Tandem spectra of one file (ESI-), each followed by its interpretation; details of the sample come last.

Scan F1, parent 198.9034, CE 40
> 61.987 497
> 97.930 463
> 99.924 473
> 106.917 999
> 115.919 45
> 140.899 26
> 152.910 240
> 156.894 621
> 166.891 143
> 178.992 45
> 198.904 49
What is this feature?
Likely inorganic or metal-containing ion. The spectrum may be mixed. Eluted at 0.4 min.

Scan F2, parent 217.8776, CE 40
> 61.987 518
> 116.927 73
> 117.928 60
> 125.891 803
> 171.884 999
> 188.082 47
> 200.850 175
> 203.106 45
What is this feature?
Likely inorganic or metal-containing ion. Eluted at 0.4 min.

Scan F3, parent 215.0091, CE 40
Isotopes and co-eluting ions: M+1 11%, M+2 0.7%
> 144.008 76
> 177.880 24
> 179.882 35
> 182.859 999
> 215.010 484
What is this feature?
Likely inorganic or metal-containing ion. Eluted at 0.5 min.

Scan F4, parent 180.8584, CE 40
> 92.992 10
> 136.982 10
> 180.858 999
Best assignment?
Likely inorganic or metal-containing ion. This scan alone may not settle the call. Eluted at 0.5 min.

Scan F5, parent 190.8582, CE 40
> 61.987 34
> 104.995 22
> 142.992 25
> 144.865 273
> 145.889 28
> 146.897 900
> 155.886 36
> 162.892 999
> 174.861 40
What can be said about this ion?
Likely inorganic or metal-containing ion. Eluted at 0.5 min.

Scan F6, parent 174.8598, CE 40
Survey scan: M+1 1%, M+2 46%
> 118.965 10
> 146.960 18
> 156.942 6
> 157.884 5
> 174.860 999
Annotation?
Likely inorganic or metal-containing ion. Eluted at 0.5 min.

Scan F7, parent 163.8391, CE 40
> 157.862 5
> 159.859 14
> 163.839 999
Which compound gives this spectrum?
Likely inorganic or metal-containing ion. This scan alone may not settle the call. Eluted at 0.5 min.

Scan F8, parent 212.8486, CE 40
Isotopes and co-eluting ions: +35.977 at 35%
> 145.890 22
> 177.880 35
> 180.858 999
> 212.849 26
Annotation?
Likely inorganic or metal-containing ion. Eluted at 0.5 min.

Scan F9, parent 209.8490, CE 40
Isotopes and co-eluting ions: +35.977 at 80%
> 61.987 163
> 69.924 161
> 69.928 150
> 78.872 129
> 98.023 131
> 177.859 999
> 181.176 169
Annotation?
Likely inorganic or metal-containing ion. Eluted at 0.5 min.

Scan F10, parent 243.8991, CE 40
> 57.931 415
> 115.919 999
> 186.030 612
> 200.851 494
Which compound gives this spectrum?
Likely inorganic or metal-containing ion. Eluted at 0.6 min.

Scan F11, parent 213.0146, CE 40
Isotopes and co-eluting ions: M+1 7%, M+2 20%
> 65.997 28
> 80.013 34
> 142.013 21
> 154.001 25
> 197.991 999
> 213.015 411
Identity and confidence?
Ion formula probably C7H5N2O6-. Eluted at 0.6 min.

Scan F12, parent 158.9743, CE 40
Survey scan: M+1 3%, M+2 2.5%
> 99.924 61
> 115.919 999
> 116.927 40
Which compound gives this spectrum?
Likely inorganic or metal-containing ion. Eluted at 0.6 min.

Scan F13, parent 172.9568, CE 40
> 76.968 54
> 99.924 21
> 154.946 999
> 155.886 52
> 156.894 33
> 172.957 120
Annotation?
Likely inorganic or metal-containing ion. Eluted at 0.6 min.

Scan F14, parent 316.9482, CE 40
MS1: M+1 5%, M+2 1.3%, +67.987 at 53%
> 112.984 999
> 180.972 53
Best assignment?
Reads as salt cluster ion (C5HO6F6Na2-). Eluted at 0.6 min.

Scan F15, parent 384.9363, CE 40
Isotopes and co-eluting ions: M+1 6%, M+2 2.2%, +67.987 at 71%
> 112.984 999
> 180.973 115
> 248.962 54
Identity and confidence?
Reads as salt cluster ion (C6O6F9Na2-). Eluted at 0.6 min.

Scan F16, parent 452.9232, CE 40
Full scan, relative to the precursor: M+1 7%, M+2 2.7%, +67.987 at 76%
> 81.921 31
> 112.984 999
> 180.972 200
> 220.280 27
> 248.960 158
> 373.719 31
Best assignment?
Likely inorganic or metal-containing ion. Eluted at 0.6 min.

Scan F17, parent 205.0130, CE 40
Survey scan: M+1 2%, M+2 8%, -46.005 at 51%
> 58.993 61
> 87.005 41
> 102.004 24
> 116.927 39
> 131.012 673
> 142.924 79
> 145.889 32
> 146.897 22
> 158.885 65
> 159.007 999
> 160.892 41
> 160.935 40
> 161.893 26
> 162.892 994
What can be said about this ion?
Precursor loses CH2O2 to 159.007, C2H2O3 to 131.012. Eluted at 0.6 min.

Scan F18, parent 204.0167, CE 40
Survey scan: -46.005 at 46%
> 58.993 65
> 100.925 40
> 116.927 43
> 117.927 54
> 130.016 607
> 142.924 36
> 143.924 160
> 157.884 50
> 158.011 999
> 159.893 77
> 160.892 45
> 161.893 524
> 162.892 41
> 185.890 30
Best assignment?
Likely inorganic or metal-containing ion. Eluted at 0.6 min.

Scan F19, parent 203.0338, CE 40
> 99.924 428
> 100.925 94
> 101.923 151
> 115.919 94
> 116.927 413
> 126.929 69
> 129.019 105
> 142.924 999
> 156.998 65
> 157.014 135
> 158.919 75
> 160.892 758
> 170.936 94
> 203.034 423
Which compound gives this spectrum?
Likely inorganic or metal-containing ion. The spectrum may be mixed. Eluted at 0.6 min.

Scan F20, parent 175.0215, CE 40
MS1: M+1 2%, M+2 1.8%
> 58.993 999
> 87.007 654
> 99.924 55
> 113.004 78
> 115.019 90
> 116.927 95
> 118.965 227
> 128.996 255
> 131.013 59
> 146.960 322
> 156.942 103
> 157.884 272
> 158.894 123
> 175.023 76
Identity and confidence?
Likely inorganic or metal-containing ion. This scan alone may not settle the call. Eluted at 0.6 min.

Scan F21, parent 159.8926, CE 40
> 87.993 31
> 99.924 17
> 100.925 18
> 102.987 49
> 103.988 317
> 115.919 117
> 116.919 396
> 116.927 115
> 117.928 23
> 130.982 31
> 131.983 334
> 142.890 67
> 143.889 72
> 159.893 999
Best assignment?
Likely inorganic or metal-containing ion. Eluted at 0.6 min.

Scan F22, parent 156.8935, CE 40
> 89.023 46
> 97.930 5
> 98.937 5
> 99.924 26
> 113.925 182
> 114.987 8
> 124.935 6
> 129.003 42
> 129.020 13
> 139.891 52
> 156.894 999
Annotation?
Likely inorganic or metal-containing ion. Eluted at 0.6 min.

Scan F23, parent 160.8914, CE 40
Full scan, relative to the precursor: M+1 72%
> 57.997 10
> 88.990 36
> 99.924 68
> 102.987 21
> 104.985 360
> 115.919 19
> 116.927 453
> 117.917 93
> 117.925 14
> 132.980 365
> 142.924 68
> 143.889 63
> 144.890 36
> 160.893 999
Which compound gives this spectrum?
Likely inorganic or metal-containing ion. Eluted at 0.6 min.

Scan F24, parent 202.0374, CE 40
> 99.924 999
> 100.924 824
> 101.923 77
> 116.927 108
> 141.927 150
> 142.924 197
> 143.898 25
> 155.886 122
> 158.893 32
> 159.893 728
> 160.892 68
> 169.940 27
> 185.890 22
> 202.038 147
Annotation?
Likely inorganic or metal-containing ion. The spectrum may be mixed. Eluted at 0.6 min.

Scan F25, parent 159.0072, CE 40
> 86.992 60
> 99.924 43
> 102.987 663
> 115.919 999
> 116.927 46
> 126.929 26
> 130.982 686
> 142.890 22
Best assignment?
Likely inorganic or metal-containing ion. The spectrum may be mixed. Eluted at 0.6 min.

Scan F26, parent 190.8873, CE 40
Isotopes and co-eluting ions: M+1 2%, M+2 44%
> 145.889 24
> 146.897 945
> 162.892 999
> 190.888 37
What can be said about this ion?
Likely inorganic or metal-containing ion. Eluted at 0.6 min.

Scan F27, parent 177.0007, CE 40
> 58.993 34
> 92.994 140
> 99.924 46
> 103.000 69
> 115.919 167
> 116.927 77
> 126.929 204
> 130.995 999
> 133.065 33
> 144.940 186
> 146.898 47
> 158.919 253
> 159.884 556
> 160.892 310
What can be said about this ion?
Likely inorganic or metal-containing ion. Eluted at 0.6 min.

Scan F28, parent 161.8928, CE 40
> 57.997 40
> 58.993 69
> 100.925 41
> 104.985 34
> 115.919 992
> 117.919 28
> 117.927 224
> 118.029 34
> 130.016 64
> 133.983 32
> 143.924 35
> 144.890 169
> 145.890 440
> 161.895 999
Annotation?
Likely inorganic or metal-containing ion. Eluted at 0.6 min.

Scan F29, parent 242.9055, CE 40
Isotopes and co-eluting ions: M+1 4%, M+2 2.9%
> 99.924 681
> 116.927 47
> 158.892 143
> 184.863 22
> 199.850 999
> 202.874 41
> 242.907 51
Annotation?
Likely inorganic or metal-containing ion. Eluted at 0.6 min.

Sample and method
Sample origin: Mus musculus
Instrument: Thermo Q Exactive Plus Orbitrap
Sample metadata: method: negative ion mode, reversed phase C18; genotype: cardiomyocyte-specific Fgf21 knockout (aMHC-Cre); treatment: transverse aortic constriction; material: heart; time: 8 weeks post-surgery
Project: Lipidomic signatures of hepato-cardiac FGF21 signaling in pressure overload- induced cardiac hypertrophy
